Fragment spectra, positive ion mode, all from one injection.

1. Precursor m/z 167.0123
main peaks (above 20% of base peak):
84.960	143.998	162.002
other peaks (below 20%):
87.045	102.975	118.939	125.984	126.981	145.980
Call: Reads as inorganic or metal-containing ion. RT 1.3 min.

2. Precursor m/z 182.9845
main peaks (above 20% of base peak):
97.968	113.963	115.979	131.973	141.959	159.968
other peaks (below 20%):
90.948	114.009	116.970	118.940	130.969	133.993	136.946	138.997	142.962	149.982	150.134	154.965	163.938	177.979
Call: Reads as inorganic or metal-containing ion. RT 1.3 min.

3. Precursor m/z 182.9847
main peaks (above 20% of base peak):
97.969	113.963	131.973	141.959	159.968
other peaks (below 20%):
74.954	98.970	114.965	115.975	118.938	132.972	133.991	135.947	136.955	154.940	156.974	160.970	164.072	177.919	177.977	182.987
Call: Reads as inorganic or metal-containing ion. RT 1.3 min.

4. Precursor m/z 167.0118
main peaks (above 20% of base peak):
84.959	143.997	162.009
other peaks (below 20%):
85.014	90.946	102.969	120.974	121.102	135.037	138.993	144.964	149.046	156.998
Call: Reads as inorganic or metal-containing ion. A better scan would help confirm this. RT 1.3 min.

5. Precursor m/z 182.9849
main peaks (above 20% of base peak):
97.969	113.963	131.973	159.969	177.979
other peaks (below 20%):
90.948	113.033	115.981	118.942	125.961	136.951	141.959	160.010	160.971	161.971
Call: Reads as inorganic or metal-containing ion. RT 1.3 min.

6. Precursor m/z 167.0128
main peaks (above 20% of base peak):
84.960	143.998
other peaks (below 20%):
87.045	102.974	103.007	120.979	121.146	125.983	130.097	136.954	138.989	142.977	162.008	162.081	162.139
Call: Reads as inorganic or metal-containing ion. RT 1.3 min.

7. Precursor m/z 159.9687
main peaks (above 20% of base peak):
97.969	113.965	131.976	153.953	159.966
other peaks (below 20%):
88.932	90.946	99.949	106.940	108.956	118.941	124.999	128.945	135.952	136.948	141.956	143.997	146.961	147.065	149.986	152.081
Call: Reads as inorganic or metal-containing ion. RT 1.3 min.

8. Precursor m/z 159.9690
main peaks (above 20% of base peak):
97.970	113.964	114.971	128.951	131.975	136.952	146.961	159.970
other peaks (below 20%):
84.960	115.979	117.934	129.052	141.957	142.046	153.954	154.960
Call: Reads as inorganic or metal-containing ion. RT 1.4 min.

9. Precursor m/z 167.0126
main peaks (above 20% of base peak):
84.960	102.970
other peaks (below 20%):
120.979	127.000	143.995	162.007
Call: Reads as inorganic or metal-containing ion. RT 1.4 min.

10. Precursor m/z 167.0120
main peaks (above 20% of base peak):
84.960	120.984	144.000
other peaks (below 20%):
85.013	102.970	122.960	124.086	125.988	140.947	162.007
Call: Reads as inorganic or metal-containing ion. RT 1.4 min.

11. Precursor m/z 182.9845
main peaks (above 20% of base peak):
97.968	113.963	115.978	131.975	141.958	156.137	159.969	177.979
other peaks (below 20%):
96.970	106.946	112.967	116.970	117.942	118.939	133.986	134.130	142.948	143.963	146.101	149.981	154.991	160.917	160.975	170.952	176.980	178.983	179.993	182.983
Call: Reads as inorganic or metal-containing ion. RT 1.5 min.

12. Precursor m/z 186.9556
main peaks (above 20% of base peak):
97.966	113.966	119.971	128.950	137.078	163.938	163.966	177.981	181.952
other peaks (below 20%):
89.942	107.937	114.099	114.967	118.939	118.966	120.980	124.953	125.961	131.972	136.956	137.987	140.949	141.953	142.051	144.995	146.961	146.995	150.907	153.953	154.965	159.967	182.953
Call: Reads as inorganic or metal-containing ion. RT 1.5 min.

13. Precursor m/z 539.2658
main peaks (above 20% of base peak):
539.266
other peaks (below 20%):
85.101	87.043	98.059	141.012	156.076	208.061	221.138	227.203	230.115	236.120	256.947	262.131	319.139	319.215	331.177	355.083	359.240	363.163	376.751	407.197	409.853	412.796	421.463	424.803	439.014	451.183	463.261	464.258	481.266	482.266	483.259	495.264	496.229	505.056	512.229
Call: Fragments with one fitting formula: 156.076 C6H10N3O2+, 87.043 C4H7O2+, 85.101 C6H13+. Formula: undetermined. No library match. RT 1.5 min.

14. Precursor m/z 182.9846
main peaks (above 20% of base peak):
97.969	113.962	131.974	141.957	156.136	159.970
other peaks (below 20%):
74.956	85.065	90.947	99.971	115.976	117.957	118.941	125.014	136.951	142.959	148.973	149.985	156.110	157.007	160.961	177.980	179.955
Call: Reads as inorganic or metal-containing ion. RT 1.5 min.

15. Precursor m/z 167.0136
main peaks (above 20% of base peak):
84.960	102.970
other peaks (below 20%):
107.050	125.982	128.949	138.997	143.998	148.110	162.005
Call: Reads as inorganic or metal-containing ion. RT 1.5 min.

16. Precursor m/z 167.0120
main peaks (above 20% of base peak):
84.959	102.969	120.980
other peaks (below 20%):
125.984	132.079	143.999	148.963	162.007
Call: Reads as inorganic or metal-containing ion. RT 1.5 min.

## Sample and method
Source: Homo sapiens
Mass spectrometer: maXis
Preparation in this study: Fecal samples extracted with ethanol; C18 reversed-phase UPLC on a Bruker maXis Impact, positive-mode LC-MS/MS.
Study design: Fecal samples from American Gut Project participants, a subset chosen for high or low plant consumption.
Sample metadata: extract: ethanol; material: feces; method: C18 RP-UPLC, Bruker maXis Impact, positive mode
Dataset: AGP high/low plant consumption subset
